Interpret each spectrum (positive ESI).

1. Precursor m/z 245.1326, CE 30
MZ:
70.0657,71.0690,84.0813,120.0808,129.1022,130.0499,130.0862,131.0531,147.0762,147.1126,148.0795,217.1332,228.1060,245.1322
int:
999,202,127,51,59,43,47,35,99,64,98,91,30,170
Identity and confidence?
Likely Pro-Gln, NC(=O)CCC(NC(=O)C1CCCN1)C(=O)O or a close isomer (C10H17N3O4, [M+H]+). What was isolated is the M+1 isotope of that ion. Estimated probability 0.78.

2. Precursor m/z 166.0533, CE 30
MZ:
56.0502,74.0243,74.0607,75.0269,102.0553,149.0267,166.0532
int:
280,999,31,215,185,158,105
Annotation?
Likely Methionine sulfoxide, C[S+]([O-])CCC(N)C(=O)O (C5H11NO3S, [M+H]+). Likely class: Carboxylic acids and derivatives. Estimated probability 0.86.
Possible structures for C5H11NO3S [M+H]+ (probability): Methionine sulfoxide, C[S+]([O-])CCC(N)C(=O)O, p=86% | not listed, p=14%
Peak formulas, by exact mass: 56.0502: C3H6N+ | 74.0243: C2H4NO2+ | 102.0553: C4H8NO2+ | 149.0267: C5H9O3S+ | 166.0532: precursor

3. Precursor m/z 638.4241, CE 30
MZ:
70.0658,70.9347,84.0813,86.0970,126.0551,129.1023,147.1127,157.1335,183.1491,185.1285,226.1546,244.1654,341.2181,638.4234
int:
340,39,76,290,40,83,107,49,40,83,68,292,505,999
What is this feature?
Fragments with one fitting formula: 157.1335 C8H17N2O+, 147.1127 C6H15N2O2+, 129.1023 C6H13N2O+, 126.0551 C6H8NO2+, 86.0970 C5H12N+, 84.0813 C5H10N+.

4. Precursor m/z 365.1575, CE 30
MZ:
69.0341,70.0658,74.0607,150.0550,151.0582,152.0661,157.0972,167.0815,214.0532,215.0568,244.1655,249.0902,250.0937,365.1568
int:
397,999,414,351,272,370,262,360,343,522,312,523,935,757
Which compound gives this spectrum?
C14H26N3O6S+; most likely C14H25N3O6S as [M+H]+. No structure assigned. What was isolated is the M+1 isotope of that ion. Estimated probability 0.74.

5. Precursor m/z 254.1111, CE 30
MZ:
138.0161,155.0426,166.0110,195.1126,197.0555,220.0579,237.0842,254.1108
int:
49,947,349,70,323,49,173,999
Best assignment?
[M+Na]+ of C9H17N3O4; a weak lead is H-Val-Asn-OH, CC(C)C(N)C(=O)NC(CC(N)=O)C(=O)O or something close to it. Estimated probability 0.56.
Possible structures for C9H17N3O4 [M+Na]+ (probability): H-Val-Asn-OH, CC(C)C(N)C(=O)NC(CC(N)=O)C(=O)O, p=56% | not listed, p=44%
Peak formulas, by exact mass: 138.0161: C4H5NNaO3+ | 155.0426: C4H8N2NaO3+ | 166.0110: C5H5NNaO4+ | 237.0842: C9H14N2NaO4+ | 254.1108: precursor

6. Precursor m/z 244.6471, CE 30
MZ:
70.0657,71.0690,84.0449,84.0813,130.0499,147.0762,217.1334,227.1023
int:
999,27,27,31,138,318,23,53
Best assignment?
No annotation.

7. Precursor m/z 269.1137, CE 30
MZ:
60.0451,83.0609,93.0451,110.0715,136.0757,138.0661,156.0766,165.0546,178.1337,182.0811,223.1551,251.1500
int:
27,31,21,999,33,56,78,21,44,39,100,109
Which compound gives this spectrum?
Fragments with one fitting formula: 138.0661 C6H8N3O+, 110.0715 C5H8N3+.

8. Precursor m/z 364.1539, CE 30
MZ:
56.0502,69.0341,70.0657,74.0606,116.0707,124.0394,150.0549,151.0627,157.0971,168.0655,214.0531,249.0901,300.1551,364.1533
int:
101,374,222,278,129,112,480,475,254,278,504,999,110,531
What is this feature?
C14H26N3O6S+; most likely C14H25N3O6S as [M+H]+. No structure assigned. Estimated probability 0.82.
Possible structures for C14H25N3O6S [M+H]+ (probability): CC(O)C(N)C(=O)NC(CCS(C)=O)C(=O)N1CCCC1C(=O)O (in silico), p=18% | not listed, p=82%
Peak formulas, by exact mass: 56.0502: C3H6N+ | 69.0341: C4H5O+ | 70.0657: C4H8N+ | 74.0606: C3H8NO+ | 116.0707: C5H10NO2+ | 124.0394: C6H6NO2+ | 150.0549: C8H8NO2+ | 151.0627: C8H9NO2+• | 157.0971: C7H13N2O2+ | 168.0655: C8H10NO3+ | 214.0531: C9H12NO3S+ | 249.0901: C9H17N2O4S+ | 300.1551: C13H22N3O5+ | 364.1533: precursor

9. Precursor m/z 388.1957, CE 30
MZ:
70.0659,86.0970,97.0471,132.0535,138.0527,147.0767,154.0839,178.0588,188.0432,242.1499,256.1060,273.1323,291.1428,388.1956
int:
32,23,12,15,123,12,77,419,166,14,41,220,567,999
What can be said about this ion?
[M+Na]+ of C17H27N5O4; a weak lead is CC(C)CC(N)C(=O)NC(Cc1cnc[nH]1)C(=O)N1CCCC1C(=O)O or something close to it. Estimated probability 0.51.
Possible structures for C17H27N5O4 [M+Na]+ (probability): CC(C)CC(N)C(=O)NC(Cc1cnc[nH]1)C(=O)N1CCCC1C(=O)O, p=9% | CCC(C)C(N)C(=O)NC(Cc1cnc[nH]1)C(=O)N1CCCC1C(=O)O, p=6% | not listed, p=85%
Peak formulas, by exact mass: 70.0659: C4H8N+ | 138.0527: C5H9NNaO2+ | 154.0839: C6H13NNaO2+ | 178.0588: C6H9N3NaO2+ | 188.0432: C7H7N3NaO2+ | 256.1060: C12H15N3NaO2+ | 273.1323: C12H18N4NaO2+ | 291.1428: C12H20N4NaO3+ | 388.1956: precursor

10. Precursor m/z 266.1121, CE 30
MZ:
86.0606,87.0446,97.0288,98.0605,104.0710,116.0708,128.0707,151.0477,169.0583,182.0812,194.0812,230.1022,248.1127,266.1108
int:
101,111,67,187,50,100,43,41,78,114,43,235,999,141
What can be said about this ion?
Best ion formula, uncertain: C10H17N3NaO4+. Much of the strong signal is not assigned to this ion.

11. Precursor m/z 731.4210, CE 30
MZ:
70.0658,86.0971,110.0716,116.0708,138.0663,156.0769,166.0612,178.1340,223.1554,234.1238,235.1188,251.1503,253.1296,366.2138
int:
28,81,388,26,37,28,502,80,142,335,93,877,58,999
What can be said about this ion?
Best ion formula, uncertain: C34H55N10O8+. Estimated probability 0.51.
Peak formulas, by exact mass: 86.0971: C5H12N+ | 110.0716: C5H8N3+ | 166.0612: C7H8N3O2+ | 178.1340: C10H16N3+ | 223.1554: C11H19N4O+ | 234.1238: C12H16N3O2+ | 235.1188: C11H15N4O2+ | 251.1503: C12H19N4O2+ | 253.1296: C11H17N4O3+ | 366.2138: C17H28N5O4+

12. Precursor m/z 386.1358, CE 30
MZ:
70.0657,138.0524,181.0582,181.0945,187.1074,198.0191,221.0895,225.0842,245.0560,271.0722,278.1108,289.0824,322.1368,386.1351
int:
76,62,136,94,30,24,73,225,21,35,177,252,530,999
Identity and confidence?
Best ion formula, uncertain: C14H25N3NaO6S+. Estimated probability 0.57.
Peak formulas, by exact mass: 70.0657: C4H8N+ | 138.0524: C5H9NNaO2+ | 181.0582: C6H10N2NaO3+ | 181.0945: C7H14N2NaO2+ | 187.1074: C8H15N2O3+ | 221.0895: C9H14N2NaO3+ | 225.0842: C8H14N2NaO4+ | 271.0722: C9H16N2NaO4S+ | 278.1108: C11H17N3NaO4+ | 289.0824: C9H18N2NaO5S+ | 322.1368: C13H21N3NaO5+ | 386.1351: precursor

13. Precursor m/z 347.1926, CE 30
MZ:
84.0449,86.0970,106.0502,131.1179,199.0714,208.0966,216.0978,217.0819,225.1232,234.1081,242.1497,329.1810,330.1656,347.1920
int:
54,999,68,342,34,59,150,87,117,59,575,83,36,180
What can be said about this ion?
[M+H]+ of C14H26N4O6; a weak lead is Ile-Gln-Ser, CCC(C)C(N)C(=O)NC(CCC(N)=O)C(=O)NC(CO)C(=O)O or something close to it. Likely class: Polypeptides. Estimated probability 0.51.
Possible structures for C14H26N4O6 [M+H]+ (probability): Ile-Gln-Ser, CCC(C)C(N)C(=O)NC(CCC(N)=O)C(=O)NC(CO)C(=O)O, p=20% | Leu-Gln-Ser, CC(C)CC(N)C(=O)NC(CCC(N)=O)C(=O)NC(CO)C(=O)O, p=12% | not listed, p=68%
Peak formulas, by exact mass: 84.0449: C4H6NO+ | 86.0970: C5H12N+ | 106.0502: C3H8NO3+ | 131.1179: C6H15N2O+ | 208.0966: C11H14NO3+ | 216.0978: C8H14N3O4+ | 217.0819: C8H13N2O5+ | 225.1232: C11H17N2O3+ | 234.1081: C8H16N3O5+ | 242.1497: C11H20N3O3+ | 347.1920: precursor

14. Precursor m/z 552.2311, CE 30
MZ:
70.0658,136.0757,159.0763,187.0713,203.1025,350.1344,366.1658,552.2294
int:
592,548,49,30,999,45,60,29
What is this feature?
[M+H]+ of C24H33N5O10; a weak lead is CC(NC(=O)C(N)CC(=O)O)C(=O)NC(Cc1ccc(O)cc1)C(=O)N1CCCC1C(=O)NC(CO)C(=O)O or something close to it. Likely class: Polypeptides. Estimated probability 0.52.
Possible structures for C24H33N5O10 [M+H]+ (probability): CC(NC(=O)C(N)CC(=O)O)C(=O)NC(Cc1ccc(O)cc1)C(=O)N1CCCC1C(=O)NC(CO)C(=O)O, p=24% | NCC(=O)NC(CCC(=O)O)C(=O)NC(Cc1ccc(O)cc1)C(=O)N1CCCC1C(=O)NC(CO)C(=O)O (in silico), p=3% | not listed, p=73%
Peak formulas, by exact mass: 70.0658: C4H8N+ | 136.0757: C8H10NO+ | 159.0763: C6H11N2O3+ | 203.1025: C8H15N2O4+ | 350.1344: C16H20N3O6+ | 366.1658: C17H24N3O6+ | 552.2294: precursor

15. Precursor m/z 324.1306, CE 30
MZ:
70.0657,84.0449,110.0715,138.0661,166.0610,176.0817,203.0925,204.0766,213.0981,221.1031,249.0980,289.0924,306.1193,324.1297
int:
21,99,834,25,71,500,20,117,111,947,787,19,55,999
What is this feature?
[M+H]+ of C13H17N5O5; a weak lead is Anorexigenic peptide, O=C(O)CNC(=O)C(Cc1cnc[nH]1)NC(=O)C1CCC(=O)N1 or something close to it. Estimated probability 0.62.
Possible structures (probability): Anorexigenic peptide, O=C(O)CNC(=O)C(Cc1cnc[nH]1)NC(=O)C1CCC(=O)N1 as [M+H]+, p=62% | NC(CCC(=O)O)C(=O)NC(Cc1cnc[nH]1)C(=O)NCC(=O)O as [M+H-H2O]+, p=5% | not listed, p=33%
Peak formulas, by exact mass: 84.0449: C4H6NO+ | 110.0715: C5H8N3+ | 166.0610: C7H8N3O2+ | 176.0817: C9H10N3O+ | 204.0766: C10H10N3O2+ | 213.0981: C8H13N4O3+ | 221.1031: C10H13N4O2+ | 249.0980: C11H13N4O3+ | 306.1193: C13H16N5O4+ | 324.1297: precursor

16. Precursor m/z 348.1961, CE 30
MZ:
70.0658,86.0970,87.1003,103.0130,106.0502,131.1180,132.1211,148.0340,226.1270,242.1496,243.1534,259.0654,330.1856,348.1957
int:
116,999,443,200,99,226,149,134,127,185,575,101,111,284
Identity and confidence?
[M+H]+ of C14H26N4O6; a weak lead is Ile-Gln-Ser, CCC(C)C(N)C(=O)NC(CCC(N)=O)C(=O)NC(CO)C(=O)O or something close to it. Likely class: Polypeptides. What was isolated is the M+1 isotope of that ion. Estimated probability 0.50.

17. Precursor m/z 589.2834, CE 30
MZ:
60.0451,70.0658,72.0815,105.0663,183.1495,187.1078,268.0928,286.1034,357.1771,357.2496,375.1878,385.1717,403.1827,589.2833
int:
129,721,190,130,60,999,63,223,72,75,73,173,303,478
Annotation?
C24H41N6O11+; most likely C24H40N6O11 as [M+H]+. No structure assigned. Likely class: Carboxylic acids and derivatives. Estimated probability 0.89.
Peak formulas, by exact mass: 60.0451: C2H6NO+ | 70.0658: C4H8N+ | 72.0815: C4H10N+ | 105.0663: C3H9N2O2+ | 183.1495: C10H19N2O+ | 187.1078: C8H15N2O3+ | 268.0928: C11H14N3O5+ | 286.1034: C11H16N3O6+ | 357.1771: C15H25N4O6+ | 357.2496: C17H33N4O4+ | 375.1878: C15H27N4O7+ | 403.1827: C16H27N4O8+ | 589.2833: precursor

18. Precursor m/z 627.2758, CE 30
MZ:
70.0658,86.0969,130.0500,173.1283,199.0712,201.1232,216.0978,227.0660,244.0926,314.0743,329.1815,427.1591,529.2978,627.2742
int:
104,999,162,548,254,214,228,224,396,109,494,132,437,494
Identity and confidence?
C23H44N6O12P+; most likely C23H43N6O12P as [M+H]+. No structure assigned. Estimated probability 0.74.
Peak formulas, by exact mass: 70.0658: C4H8N+ | 86.0969: C5H12N+ | 130.0500: C5H8NO3+ | 173.1283: C8H17N2O2+ | 216.0978: C8H14N3O4+ | 244.0926: C9H14N3O5+ | 529.2978: C23H41N6O8+ | 627.2742: precursor

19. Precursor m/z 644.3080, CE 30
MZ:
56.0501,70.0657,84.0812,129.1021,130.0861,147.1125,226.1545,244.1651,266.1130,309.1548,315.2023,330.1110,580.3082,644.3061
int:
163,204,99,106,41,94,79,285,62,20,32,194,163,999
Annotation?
Best ion formula, uncertain: C27H46N7O9S+. Estimated probability 0.68.
Peak formulas, by exact mass: 56.0501: C3H6N+ | 70.0657: C4H8N+ | 84.0812: C5H10N+ | 129.1021: C6H13N2O+ | 130.0861: C6H12NO2+ | 147.1125: C6H15N2O2+ | 226.1545: C11H20N3O2+ | 244.1651: C11H22N3O3+ | 266.1130: C12H16N3O4+ | 309.1548: C13H25O8+ | 315.2023: C14H27N4O4+ | 580.3082: C26H42N7O8+ | 644.3061: precursor

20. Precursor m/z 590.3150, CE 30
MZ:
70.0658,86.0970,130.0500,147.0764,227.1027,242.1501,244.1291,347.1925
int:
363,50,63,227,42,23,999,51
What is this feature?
Fragments with one fitting formula: 147.0764 C5H11N2O3+, 130.0500 C5H8NO3+.

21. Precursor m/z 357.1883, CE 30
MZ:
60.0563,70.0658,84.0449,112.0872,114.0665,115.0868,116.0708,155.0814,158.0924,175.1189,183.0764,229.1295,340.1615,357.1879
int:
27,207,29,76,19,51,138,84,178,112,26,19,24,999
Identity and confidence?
[M+H]+ of C14H24N6O5; a weak lead is PyroGlu-Ala-Arg, CC(NC(=O)C1CCC(=O)N1)C(=O)NC(CCCN=C(N)N)C(=O)O or something close to it. Likely class: Polypeptides. Estimated probability 0.67.
Possible structures (probability): PyroGlu-Ala-Arg, CC(NC(=O)C1CCC(=O)N1)C(=O)NC(CCCN=C(N)N)C(=O)O as [M+H]+, p=67% | Glu-Ala-Arg, CC(NC(=O)C(N)CCC(=O)O)C(=O)NC(CCCN=C(N)N)C(=O)O as [M+H-H2O]+, p=4% | not listed, p=29%
Peak formulas, by exact mass: 70.0658: C4H8N+ | 84.0449: C4H6NO+ | 112.0872: C5H10N3+ | 114.0665: C4H8N3O+ | 115.0868: C5H11N2O+ | 116.0708: C5H10NO2+ | 155.0814: C7H11N2O2+ | 158.0924: C6H12N3O2+ | 175.1189: C6H15N4O2+ | 183.0764: C8H11N2O3+ | 229.1295: C9H17N4O3+ | 340.1615: C14H22N5O5+ | 357.1879: precursor

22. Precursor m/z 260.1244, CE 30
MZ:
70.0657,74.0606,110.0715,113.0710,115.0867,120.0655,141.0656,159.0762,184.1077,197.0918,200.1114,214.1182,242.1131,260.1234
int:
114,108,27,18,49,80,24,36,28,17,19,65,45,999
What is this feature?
C10H18N3O5+; most likely C10H17N3O5 as [M+H]+. No structure assigned. Likely class: Carboxylic acids and derivatives. Estimated probability 0.80.
Peak formulas, by exact mass: 70.0657: C4H8N+ | 74.0606: C3H8NO+ | 110.0715: C5H8N3+ | 113.0710: C5H9N2O+ | 115.0867: C5H11N2O+ | 120.0655: C4H10NO3+ | 141.0656: C6H9N2O2+ | 159.0762: C6H11N2O3+ | 184.1077: C8H14N3O2+ | 197.0918: C9H13N2O3+ | 214.1182: C9H16N3O3+ | 242.1131: C10H16N3O4+ | 260.1234: precursor

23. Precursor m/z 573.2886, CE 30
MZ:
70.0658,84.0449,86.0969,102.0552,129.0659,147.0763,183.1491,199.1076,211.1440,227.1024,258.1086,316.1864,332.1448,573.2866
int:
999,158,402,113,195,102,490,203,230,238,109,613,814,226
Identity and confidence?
Best ion formula, uncertain: C24H41N6O10+. Estimated probability 0.59.
Peak formulas, by exact mass: 70.0658: C4H8N+ | 84.0449: C4H6NO+ | 86.0969: C5H12N+ | 102.0552: C4H8NO2+ | 129.0659: C5H9N2O2+ | 147.0763: C5H11N2O3+ | 183.1491: C10H19N2O+ | 199.1076: C9H15N2O3+ | 211.1440: C11H19N2O2+ | 227.1024: C10H15N2O4+ | 258.1086: C10H16N3O5+ | 316.1864: C14H26N3O5+ | 332.1448: C13H22N3O7+ | 573.2866: precursor

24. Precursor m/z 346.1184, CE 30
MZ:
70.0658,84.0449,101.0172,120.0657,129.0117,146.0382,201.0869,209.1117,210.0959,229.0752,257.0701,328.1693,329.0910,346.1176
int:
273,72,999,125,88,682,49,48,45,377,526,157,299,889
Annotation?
Losses from the precursor: NH3 to 329.0910. Fragments with one fitting formula: 120.0657 C4H10NO3+, 84.0449 C4H6NO+.

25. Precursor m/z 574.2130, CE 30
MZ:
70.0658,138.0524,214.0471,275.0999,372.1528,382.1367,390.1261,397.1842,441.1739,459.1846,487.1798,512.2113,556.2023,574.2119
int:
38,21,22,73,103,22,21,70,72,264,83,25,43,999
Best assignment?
Best ion formula, uncertain: C24H33N5NaO10+. Estimated probability 0.51.
Peak formulas, by exact mass: 70.0658: C4H8N+ | 138.0524: C5H9NNaO2+ | 214.0471: C10H9NNaO3+ | 275.0999: C12H16N2NaO4+ | 390.1261: C13H20N5O9+ | 459.1846: C20H28N4NaO7+ | 487.1798: C21H28N4NaO8+ | 512.2113: C23H31N5NaO7+ | 556.2023: C24H31N5NaO9+ | 574.2119: precursor

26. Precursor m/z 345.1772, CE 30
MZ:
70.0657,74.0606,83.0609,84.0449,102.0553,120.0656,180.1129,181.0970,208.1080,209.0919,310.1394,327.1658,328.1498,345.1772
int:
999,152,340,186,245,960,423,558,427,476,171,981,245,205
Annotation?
[M+H]+ of C14H24N4O6; a weak lead is Gln-Pro-Thr, CC(O)C(NC(=O)C1CCCN1C(=O)C(N)CCC(N)=O)C(=O)O or something close to it. Likely class: Polypeptides. Estimated probability 0.61.
Possible structures for C14H24N4O6 [M+H]+ (probability): Gln-Pro-Thr, CC(O)C(NC(=O)C1CCCN1C(=O)C(N)CCC(N)=O)C(=O)O, p=61% | not listed, p=39%
Peak formulas, by exact mass: 70.0657: C4H8N+ | 74.0606: C3H8NO+ | 83.0609: C4H7N2+ | 84.0449: C4H6NO+ | 102.0553: C4H8NO2+ | 120.0656: C4H10NO3+ | 180.1129: C9H14N3O+ | 181.0970: C9H13N2O2+ | 208.1080: C10H14N3O2+ | 209.0919: C10H13N2O3+ | 310.1394: C14H20N3O5+ | 327.1658: C14H23N4O5+ | 328.1498: C14H22N3O6+ | 345.1772: precursor

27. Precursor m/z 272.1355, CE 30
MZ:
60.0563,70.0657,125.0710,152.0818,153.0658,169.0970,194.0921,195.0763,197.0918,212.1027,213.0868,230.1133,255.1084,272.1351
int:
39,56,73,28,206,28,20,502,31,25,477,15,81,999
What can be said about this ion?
C10H18N5O4+; most likely C10H17N5O4 as [M+H]+. No structure assigned. Likely class: Carboxylic acids and derivatives. Estimated probability 0.86.
Possible structures for C10H17N5O4 [M+H]+ (probability): cyclo(L-arginyl-aspartyl), N=C(N)NCCCC1NC(=O)C(CC(=O)O)NC1=O, p=30% | not listed, p=70%
Peak formulas, by exact mass: 70.0657: C4H8N+ | 125.0710: C6H9N2O+ | 152.0818: C7H10N3O+ | 153.0658: C7H9N2O2+ | 169.0970: C8H13N2O2+ | 195.0763: C9H11N2O3+ | 197.0918: C9H13N2O3+ | 212.1027: C9H14N3O3+ | 213.0868: C9H13N2O4+ | 255.1084: C10H15N4O4+ | 272.1351: precursor

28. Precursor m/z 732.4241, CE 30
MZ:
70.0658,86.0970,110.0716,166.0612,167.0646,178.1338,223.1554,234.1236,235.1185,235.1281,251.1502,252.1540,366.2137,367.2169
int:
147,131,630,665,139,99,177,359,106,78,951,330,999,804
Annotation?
Fragments with one fitting formula: 110.0716 C5H8N3+.

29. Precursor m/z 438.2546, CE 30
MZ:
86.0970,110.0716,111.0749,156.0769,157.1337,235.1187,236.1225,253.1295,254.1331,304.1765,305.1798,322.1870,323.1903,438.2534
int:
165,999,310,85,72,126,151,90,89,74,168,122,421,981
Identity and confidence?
C20H33N6O5+; most likely C20H32N6O5 as [M+H]+. No structure assigned. What was isolated is the M+1 isotope of that ion. Estimated probability 0.91.
